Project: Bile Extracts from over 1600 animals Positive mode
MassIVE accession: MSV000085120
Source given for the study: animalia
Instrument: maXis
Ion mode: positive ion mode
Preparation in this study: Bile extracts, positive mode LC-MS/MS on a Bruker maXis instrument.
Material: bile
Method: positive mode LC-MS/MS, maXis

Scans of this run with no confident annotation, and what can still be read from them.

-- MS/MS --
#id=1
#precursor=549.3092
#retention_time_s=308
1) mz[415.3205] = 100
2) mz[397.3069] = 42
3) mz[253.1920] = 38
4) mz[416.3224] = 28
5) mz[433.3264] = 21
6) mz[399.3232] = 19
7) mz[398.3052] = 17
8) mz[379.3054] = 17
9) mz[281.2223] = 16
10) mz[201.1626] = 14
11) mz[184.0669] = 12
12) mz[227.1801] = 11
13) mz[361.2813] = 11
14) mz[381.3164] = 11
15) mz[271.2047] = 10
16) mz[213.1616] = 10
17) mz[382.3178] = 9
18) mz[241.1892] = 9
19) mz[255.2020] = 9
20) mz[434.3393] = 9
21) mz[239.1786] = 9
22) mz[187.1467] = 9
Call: Ion formula C27H49O9S+; adduct and structure open. A better scan would help confirm this.

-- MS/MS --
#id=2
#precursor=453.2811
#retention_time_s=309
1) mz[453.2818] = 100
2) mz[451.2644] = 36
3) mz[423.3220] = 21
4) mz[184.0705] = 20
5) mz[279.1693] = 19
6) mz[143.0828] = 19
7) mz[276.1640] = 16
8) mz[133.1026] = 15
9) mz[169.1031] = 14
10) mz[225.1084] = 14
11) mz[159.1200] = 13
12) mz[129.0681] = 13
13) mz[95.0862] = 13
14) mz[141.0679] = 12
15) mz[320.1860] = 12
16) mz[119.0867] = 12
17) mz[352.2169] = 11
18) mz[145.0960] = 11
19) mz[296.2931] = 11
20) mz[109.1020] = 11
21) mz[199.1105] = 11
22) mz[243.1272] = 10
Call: Small ions: 145.0960 C6H13N2O2+, 109.1020 C8H13+, 95.0862 C7H11+. No formula scored well. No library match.

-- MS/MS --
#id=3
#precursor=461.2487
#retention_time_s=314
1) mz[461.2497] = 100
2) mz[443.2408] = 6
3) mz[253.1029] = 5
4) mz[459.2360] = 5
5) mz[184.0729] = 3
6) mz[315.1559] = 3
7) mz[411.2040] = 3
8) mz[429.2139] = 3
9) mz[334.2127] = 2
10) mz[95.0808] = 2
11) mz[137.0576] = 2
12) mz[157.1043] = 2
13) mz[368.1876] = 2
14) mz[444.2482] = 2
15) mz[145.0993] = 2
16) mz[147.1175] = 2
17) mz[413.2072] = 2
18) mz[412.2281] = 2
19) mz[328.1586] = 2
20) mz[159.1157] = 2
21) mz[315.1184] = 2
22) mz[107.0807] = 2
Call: Precursor loses H2O to 443.2408. Small ions: 147.1175 C11H15+. No formula scored well. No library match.

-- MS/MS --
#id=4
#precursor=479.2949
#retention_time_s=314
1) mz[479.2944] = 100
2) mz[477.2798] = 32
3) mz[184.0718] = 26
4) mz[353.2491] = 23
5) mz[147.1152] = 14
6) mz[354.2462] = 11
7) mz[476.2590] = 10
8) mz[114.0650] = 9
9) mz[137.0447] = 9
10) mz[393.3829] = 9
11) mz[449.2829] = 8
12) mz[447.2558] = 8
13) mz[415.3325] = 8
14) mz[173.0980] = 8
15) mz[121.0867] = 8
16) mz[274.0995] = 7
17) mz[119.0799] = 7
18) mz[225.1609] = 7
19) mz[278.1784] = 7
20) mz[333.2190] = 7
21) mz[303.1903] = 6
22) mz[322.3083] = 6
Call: Precursor loses CH2O to 449.2829. Small ions: 119.0799 C4H11N2O2+. No formula scored well. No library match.

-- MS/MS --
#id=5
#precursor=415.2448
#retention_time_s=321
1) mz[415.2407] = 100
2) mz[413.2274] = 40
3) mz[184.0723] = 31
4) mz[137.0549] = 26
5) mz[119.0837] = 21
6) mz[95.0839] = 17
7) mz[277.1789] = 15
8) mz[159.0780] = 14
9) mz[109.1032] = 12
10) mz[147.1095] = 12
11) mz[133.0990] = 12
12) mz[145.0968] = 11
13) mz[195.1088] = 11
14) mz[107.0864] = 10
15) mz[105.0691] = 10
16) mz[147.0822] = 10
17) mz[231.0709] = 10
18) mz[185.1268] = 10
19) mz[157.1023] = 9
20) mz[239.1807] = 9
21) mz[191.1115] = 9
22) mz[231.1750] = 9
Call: Small ions: 107.0864 C8H11+. No formula scored well. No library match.

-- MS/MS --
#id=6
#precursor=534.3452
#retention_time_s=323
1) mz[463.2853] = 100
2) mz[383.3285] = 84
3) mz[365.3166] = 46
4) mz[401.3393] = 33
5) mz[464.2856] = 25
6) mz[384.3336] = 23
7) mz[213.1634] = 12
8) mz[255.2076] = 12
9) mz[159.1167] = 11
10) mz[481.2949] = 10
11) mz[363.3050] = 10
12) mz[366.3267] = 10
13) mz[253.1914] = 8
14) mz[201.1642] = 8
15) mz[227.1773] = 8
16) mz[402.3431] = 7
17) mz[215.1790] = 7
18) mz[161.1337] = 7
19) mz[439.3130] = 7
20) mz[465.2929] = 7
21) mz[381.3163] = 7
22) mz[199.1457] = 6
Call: Tentative composition C27H52NO7S+.

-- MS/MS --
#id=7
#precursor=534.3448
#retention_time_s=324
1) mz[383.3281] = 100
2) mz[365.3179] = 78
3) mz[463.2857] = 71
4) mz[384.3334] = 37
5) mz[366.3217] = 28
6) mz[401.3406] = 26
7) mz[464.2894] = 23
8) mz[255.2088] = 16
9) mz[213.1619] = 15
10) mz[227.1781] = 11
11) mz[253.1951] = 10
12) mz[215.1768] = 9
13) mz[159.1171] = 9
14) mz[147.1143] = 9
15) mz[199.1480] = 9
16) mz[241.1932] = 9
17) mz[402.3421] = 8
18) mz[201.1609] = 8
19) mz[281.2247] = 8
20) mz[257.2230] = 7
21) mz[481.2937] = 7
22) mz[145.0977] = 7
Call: Tentative composition C27H52NO7S+.

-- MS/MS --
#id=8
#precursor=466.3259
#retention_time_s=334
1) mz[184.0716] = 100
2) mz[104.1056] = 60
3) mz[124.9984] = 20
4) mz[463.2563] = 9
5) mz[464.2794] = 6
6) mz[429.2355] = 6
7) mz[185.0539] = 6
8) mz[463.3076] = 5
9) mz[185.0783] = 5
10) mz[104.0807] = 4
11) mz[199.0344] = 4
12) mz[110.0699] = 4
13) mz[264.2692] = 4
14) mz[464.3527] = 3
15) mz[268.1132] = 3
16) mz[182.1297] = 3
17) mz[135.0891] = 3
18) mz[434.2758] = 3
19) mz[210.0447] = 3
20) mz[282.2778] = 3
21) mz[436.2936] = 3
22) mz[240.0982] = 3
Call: Tentatively the lipid LPC O-15:1 (C23H48NO6P, [M+H]+). (p = 0.78).
Peak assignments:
- 104.1056 C5H14NO+
- 124.9984 C2H6O4P+
- 184.0716 C5H15NO4P+

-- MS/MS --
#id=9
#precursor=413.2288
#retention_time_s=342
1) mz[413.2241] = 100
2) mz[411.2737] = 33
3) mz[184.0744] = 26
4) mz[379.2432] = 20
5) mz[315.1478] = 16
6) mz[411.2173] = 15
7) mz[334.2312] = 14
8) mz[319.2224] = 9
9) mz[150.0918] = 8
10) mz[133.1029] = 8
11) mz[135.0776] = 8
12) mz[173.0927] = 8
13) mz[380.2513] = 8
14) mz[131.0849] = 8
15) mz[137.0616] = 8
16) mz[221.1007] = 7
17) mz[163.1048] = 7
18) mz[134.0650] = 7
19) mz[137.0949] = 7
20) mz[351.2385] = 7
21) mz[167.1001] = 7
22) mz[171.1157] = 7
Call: Precursor loses H2S to 379.2432. No formula scored well. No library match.

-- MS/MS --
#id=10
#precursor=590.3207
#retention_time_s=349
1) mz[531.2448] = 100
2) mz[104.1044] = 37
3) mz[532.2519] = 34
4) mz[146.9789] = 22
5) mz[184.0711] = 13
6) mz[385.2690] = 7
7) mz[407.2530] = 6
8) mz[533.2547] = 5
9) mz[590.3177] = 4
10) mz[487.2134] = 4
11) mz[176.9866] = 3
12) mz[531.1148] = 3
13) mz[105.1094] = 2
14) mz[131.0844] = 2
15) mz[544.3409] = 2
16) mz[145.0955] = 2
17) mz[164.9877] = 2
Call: Tentatively the lipid LPC 22:6 (C30H50NO7P, [M+Na]+). (p = 0.62).
Peak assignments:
- 531.2448 C27H41NaO7P+ (C3H9N lost)
- 590.3177 C30H50NNaO7P+ (precursor)

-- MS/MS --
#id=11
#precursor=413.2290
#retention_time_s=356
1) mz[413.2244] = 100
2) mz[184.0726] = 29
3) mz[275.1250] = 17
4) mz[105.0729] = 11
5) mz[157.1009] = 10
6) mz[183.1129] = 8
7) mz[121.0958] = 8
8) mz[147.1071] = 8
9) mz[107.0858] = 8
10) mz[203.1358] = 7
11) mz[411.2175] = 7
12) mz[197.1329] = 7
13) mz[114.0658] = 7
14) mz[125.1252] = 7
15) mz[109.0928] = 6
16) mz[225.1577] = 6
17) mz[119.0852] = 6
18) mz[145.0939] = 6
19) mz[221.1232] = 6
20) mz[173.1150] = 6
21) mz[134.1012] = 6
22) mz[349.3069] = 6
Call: Small ions: 121.0958 C4H13N2O2+, 107.0858 C8H11+. No formula scored well. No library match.

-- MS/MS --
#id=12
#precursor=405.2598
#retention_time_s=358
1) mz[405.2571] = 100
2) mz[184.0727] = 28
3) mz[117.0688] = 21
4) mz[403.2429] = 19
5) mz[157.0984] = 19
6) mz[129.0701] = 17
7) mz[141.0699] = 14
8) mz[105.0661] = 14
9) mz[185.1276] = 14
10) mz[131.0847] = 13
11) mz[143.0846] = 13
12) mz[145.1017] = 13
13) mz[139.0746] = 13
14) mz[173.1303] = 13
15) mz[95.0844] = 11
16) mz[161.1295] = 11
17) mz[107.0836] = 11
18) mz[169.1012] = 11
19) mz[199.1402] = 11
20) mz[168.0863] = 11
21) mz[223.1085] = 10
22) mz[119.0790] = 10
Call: Small ions: 169.1012 C13H13+, 145.1017 C11H13+, 141.0699 C11H9+, 129.0701 C10H9+. No formula scored well. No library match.

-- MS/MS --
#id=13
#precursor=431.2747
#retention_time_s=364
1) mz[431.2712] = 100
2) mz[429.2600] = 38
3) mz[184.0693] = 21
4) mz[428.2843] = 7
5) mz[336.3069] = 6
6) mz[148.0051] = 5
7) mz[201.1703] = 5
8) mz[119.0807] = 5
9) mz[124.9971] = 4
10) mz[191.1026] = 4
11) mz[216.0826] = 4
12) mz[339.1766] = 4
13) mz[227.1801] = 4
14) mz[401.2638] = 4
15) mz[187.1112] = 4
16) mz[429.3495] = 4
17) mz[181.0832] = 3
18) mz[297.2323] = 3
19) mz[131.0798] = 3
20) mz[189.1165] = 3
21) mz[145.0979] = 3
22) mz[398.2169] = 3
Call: Precursor loses CH2O to 401.2638. Small ions: 131.0798 C5H11N2O2+. No formula scored well. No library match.

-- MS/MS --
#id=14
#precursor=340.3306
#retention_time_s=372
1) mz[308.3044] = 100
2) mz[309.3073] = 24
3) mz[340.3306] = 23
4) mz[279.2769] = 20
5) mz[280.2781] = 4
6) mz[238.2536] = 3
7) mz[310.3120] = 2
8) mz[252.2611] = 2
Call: Tentative composition C20H42N3O+. (p = 0.73).
Peak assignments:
- 279.2769 C18H35N2+ (C2H7NO lost)
- 308.3044 C19H38N3+ (CH4O lost)
- 340.3306 C20H42N3O+ (precursor)

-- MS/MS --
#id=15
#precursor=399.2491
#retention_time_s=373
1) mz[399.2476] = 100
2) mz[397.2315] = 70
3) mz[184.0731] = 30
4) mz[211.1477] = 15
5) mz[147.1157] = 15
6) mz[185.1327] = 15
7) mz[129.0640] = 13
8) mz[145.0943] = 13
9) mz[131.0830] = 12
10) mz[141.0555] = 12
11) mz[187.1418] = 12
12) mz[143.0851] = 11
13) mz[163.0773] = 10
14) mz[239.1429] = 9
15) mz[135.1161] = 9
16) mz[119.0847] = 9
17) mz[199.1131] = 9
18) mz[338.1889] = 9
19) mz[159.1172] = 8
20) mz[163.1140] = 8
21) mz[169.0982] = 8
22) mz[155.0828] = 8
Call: Small ions: 159.1172 C12H15+. No formula scored well. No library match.
